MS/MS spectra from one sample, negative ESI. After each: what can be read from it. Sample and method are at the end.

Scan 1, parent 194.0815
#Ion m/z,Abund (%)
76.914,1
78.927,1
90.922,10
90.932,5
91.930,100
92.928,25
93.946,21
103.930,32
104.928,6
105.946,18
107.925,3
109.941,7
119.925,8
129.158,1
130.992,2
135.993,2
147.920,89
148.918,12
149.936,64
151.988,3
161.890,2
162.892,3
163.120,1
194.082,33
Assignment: Reads as inorganic or metal-containing ion. The spectrum may be mixed. Elutes at 1265 s. Collision energy 21.5.

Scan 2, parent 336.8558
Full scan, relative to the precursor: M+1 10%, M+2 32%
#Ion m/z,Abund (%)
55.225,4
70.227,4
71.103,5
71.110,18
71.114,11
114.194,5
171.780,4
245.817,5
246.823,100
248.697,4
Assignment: Reads as inorganic or metal-containing ion. A better scan would help confirm this. Elutes at 1265 s. Collision energy 21.5.

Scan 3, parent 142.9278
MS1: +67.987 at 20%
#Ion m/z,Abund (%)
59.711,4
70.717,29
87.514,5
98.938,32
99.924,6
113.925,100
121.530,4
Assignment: Reads as inorganic or metal-containing ion. Elutes at 1266 s. Collision energy 21.5.

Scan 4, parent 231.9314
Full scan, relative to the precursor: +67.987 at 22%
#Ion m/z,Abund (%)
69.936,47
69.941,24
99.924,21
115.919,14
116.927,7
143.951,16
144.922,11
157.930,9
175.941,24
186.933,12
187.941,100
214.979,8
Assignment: Reads as inorganic or metal-containing ion. Elutes at 1266 s. Collision energy 21.5.

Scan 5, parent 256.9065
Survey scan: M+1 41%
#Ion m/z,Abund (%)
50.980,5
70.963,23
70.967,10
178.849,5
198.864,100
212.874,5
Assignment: Reads as inorganic or metal-containing ion. A better scan would help confirm this. Elutes at 1266 s. Collision energy 21.5.

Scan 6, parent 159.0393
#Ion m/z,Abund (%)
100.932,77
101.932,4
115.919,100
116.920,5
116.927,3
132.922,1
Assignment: Reads as inorganic or metal-containing ion. The spectrum may be mixed. Elutes at 1266 s. Collision energy 21.5.

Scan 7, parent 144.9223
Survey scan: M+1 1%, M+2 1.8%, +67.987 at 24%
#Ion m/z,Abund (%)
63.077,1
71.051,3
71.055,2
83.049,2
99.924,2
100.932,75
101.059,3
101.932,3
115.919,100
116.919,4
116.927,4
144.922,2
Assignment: Reads as inorganic or metal-containing ion. Elutes at 1267 s. Collision energy 21.5.

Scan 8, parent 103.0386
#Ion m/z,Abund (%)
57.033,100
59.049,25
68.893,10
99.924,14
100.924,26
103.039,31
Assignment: Precursor loses CH2O2 to 57.033. The spectrum may be mixed. Elutes at 1267 s. Collision energy 21.5.

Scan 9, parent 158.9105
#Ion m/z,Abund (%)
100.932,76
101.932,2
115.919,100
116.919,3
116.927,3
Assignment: Reads as inorganic or metal-containing ion. The spectrum may be mixed. Elutes at 1267 s. Collision energy 21.5.

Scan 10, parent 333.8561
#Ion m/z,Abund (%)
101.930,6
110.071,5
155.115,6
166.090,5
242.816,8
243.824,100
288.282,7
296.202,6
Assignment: Reads as inorganic or metal-containing ion. A better scan would help confirm this. Elutes at 1267 s. Collision energy 21.5.

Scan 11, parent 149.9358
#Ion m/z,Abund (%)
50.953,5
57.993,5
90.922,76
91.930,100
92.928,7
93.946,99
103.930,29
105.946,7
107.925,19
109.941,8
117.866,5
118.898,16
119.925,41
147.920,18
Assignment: Reads as inorganic or metal-containing ion. Elutes at 1268 s. Collision energy 21.5.

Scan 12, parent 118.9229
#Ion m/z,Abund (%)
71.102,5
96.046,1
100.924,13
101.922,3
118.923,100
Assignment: Reads as inorganic or metal-containing ion. The spectrum may be mixed. Elutes at 1268 s. Collision energy 21.5.

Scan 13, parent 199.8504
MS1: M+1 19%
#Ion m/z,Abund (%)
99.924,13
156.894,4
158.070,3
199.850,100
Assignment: Reads as inorganic or metal-containing ion. A better scan would help confirm this. Elutes at 1268 s. Collision energy 21.5.

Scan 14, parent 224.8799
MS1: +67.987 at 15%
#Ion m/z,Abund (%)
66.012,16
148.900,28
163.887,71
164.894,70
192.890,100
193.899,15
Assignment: Reads as inorganic or metal-containing ion. Elutes at 1268 s. Collision energy 21.5.

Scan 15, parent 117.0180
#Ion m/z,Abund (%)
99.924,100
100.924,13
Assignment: Reads as inorganic or metal-containing ion. A better scan would help confirm this. The spectrum may be mixed. Elutes at 1268 s. Collision energy 21.5.

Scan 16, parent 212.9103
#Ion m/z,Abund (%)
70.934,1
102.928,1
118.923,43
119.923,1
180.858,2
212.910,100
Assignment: Reads as inorganic or metal-containing ion. Elutes at 1269 s. Collision energy 21.5.

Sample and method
Organism or sample type: Solanum lycopersicum
MS platform: Thermo Q Exactive Plus Orbitrap
Study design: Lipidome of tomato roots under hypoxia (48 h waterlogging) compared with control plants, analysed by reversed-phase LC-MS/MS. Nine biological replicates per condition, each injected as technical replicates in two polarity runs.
Sample: material: roots; strain: Moneymaker; method: C30 reversed phase, negative mode; extract: isopropanol/chloroform/methanol lipid extraction; treatment: control (no waterlogging)
Study: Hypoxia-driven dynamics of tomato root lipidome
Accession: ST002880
